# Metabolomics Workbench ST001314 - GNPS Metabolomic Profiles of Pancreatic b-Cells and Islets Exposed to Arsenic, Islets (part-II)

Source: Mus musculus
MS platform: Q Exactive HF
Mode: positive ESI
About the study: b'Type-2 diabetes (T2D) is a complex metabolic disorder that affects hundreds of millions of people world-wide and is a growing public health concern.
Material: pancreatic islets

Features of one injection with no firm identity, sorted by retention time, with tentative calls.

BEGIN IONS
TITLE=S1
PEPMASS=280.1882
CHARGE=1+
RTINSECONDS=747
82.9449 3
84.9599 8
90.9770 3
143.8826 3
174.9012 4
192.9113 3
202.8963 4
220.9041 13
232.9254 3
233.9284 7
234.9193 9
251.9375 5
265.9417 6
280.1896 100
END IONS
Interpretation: The ion is C14H27NNaO3+. This ion alone may not settle the call.

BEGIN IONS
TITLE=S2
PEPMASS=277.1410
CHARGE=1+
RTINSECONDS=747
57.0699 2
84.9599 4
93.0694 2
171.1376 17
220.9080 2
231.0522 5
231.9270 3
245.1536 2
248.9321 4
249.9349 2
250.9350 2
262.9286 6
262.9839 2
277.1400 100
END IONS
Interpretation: Not annotated.

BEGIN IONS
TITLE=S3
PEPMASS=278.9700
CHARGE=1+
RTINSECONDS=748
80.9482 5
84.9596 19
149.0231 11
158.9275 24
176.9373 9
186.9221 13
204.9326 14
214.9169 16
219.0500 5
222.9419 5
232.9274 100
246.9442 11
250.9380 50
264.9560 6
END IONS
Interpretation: Reads as inorganic or metal-containing ion.
